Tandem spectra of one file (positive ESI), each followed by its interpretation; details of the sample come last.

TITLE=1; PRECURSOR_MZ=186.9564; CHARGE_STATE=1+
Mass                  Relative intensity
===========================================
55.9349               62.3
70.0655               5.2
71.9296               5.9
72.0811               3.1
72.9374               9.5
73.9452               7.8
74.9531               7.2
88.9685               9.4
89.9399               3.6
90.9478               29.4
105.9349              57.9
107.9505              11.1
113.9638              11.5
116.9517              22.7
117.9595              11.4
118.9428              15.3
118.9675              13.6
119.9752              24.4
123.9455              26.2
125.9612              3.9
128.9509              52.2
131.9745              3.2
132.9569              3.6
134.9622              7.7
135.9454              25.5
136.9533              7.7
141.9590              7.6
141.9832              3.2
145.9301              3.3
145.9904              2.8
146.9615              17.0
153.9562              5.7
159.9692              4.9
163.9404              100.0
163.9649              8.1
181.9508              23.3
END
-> Likely inorganic or metal-containing ion. Estimated probability 0.80. Elutes at 36 s.

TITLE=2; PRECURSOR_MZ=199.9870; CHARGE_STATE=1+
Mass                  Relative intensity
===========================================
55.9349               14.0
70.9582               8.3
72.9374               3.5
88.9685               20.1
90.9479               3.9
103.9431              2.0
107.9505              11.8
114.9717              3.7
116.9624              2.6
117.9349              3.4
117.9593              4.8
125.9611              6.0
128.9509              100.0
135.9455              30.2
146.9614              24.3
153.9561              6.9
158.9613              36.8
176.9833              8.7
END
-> Likely inorganic or metal-containing ion. Estimated probability 0.80. Elutes at 36 s.

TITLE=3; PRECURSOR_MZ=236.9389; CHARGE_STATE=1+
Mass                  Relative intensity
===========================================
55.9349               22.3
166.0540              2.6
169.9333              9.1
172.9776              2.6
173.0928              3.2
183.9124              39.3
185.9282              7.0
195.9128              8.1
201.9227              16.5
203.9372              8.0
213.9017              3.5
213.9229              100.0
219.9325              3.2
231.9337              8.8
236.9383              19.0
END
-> Likely inorganic or metal-containing ion. Estimated probability 0.80. Elutes at 37 s.

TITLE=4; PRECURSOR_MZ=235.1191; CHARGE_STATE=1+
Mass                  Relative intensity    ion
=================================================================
53.9399               0.6
60.0453               0.9                   C2H6NO+
63.0601               0.8
70.0655               7.7                   C4H8N+ pyrrolinium (proline/pyrrolidine immonium)
82.0528               1.2
110.0715              16.9                  C5H8N3+ histidine immonium
138.0662              1.4                   C6H8N3O+
144.0659              0.9
162.1029              4.1                   C9H12N3+
166.0609              3.3                   C7H8N3O2+
196.9200              14.6
199.0701              0.8
207.1252              2.8                   C10H15N4O+
211.9263              1.0
211.9437              2.9
214.9303              5.5
217.0838              1.0
217.1076              1.4                   C11H13N4O+
235.1193              100.0                 precursor
END
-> Likely Cyclo(his-pro), O=C1C(Cc2cnc[nH]2)N=C(O)C2CCCN12 (C11H14N4O2, [M+H]+). Class: Carboxylic acids and derivatives. Estimated probability 0.79. Elutes at 39 s.
Candidates for C11H14N4O2 [M+H]+, with the chance of each: Cyclo(his-pro), O=C1C(Cc2cnc[nH]2)N=C(O)C2CCCN12, p=0.79 | something else, p=0.21

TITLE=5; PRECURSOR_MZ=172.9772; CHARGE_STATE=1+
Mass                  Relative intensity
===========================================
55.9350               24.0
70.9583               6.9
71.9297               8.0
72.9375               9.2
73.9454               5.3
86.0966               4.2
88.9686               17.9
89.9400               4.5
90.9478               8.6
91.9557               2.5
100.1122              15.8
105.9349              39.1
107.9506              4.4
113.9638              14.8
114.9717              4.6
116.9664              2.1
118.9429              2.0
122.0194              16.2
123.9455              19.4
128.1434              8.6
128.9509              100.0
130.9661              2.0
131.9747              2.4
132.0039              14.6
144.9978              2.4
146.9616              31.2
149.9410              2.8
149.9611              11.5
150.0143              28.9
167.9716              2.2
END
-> Likely inorganic or metal-containing ion. Estimated probability 0.80. Elutes at 39 s.

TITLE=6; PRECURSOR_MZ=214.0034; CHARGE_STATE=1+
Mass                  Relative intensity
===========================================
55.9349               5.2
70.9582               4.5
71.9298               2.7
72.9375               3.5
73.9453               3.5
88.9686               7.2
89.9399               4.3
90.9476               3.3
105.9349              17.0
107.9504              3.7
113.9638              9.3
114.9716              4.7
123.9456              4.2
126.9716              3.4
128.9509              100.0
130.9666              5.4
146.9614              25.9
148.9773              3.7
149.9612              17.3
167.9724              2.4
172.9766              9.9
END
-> Likely inorganic or metal-containing ion. Estimated probability 0.80. Elutes at 41 s.

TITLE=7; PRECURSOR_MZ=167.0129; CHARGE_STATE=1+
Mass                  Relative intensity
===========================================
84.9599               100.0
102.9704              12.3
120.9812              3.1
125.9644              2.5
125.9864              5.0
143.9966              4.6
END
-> Likely inorganic or metal-containing ion. Estimated probability 0.80. Elutes at 43 s.

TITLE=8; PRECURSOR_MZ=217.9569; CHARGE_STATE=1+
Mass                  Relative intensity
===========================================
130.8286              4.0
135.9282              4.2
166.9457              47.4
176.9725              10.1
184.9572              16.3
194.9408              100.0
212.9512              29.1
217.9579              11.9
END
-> Likely inorganic or metal-containing ion. Estimated probability 0.80. Elutes at 55 s.

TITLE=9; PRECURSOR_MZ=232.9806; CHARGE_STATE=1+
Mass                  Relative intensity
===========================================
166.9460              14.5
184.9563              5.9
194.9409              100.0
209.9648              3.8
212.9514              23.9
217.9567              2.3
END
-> Likely inorganic or metal-containing ion. Estimated probability 0.80. Elutes at 56 s.

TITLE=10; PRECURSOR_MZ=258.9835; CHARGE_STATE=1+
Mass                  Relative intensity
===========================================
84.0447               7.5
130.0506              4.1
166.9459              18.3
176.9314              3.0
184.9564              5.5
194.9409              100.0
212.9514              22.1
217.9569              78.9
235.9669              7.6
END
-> Likely inorganic or metal-containing ion. Estimated probability 0.80. Elutes at 57 s.

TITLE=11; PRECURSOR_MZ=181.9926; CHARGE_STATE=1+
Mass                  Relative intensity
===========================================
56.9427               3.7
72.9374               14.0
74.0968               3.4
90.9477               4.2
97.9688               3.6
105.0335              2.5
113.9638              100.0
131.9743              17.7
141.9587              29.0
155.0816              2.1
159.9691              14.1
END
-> Likely inorganic or metal-containing ion. Estimated probability 0.80. Elutes at 61 s.

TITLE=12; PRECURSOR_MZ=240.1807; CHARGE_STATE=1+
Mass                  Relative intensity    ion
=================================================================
72.9766               2.5
89.0598               53.9                  C4H9O2+
107.0701              3.0
118.9942              2.7
133.0861              26.5
177.1131              8.0                   C8H17O4+
195.1228              100.0                 C8H19O5+
END
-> Likely 3,6,9,12-Tetraoxatetradecan-1-ol, CCOCCOCCOCCOCCO (C10H22O5, [M+NH4]+). Class: Organooxygen compounds. Estimated probability 0.73. Elutes at 74 s.
Candidates for C10H22O5 [M+NH4]+, with the chance of each: 3,6,9,12-Tetraoxatetradecan-1-ol, CCOCCOCCOCCOCCO, p=0.73 | something else, p=0.27

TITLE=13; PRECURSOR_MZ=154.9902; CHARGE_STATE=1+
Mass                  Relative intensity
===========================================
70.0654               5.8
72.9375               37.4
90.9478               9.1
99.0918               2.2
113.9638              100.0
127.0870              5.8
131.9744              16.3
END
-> Likely inorganic or metal-containing ion. Estimated probability 0.80. Elutes at 76 s.

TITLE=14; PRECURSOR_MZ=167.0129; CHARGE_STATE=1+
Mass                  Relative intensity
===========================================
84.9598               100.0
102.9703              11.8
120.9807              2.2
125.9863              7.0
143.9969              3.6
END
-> Likely inorganic or metal-containing ion. Estimated probability 0.80. Elutes at 103 s.

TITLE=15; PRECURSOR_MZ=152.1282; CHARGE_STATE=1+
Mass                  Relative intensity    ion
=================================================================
59.0497               100.0                 C3H7O+
88.0044               3.0
103.0755              77.6                  C5H11O2+
129.0202              2.6
135.1016              17.2                  C6H15O3+
END
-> Likely Diglyme, COCCOCCOC (C6H14O3, [M+NH4]+). Class: Organooxygen compounds. Estimated probability 0.82. Elutes at 105 s.
Candidates for C6H14O3 [M+NH4]+, with the chance of each: Diglyme, COCCOCCOC, p=0.82 | something else, p=0.18

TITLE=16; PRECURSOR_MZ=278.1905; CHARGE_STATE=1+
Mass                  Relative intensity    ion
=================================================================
55.9348               4.6
58.0655               2.4                   C3H8N+
62.9125               1.6
84.0808               8.0                   C5H10N+
91.0543               30.4                  C7H7+
105.0699              23.2                  C8H9+
117.0701              21.3                  C9H9+
129.0701              3.1                   C10H9+
141.0706              2.4                   C11H9+
155.0853              5.5                   C12H11+
169.9338              3.9
178.0783              4.0
179.0859              4.1                   C14H11+
183.9122              11.5
185.9279              3.3
188.8591              2.1
191.0849              9.4                   C15H11+
193.8703              2.0
195.9130              4.3
201.9234              4.2
203.9366              2.6
205.1005              5.4                   C16H13+
213.9228              56.6
218.1088              7.5                   C17H14+•
231.9337              6.1
233.1326              37.3                  C18H17+
236.9385              12.0
256.1783              2.1
271.0456              1.9
278.1906              100.0                 precursor
END
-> Ion formula C20H24N+; adduct and structure open. Class: Dibenzocycloheptenes. Estimated probability 1.00. Elutes at 179 s.

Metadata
Acquired on: Q Exactive
Study design: Three Paenibacillus species were grown in spent coffee grounds and sampled over an 8-day incubation. Uninoculated coffee grounds and culture medium blanks serve as controls to see how each bacterium changes the coffee metabolome.
Method: C18 positive mode Q Exactive
Run type: pooled QC
Data set: Paenibacillus in spent coffee grounds
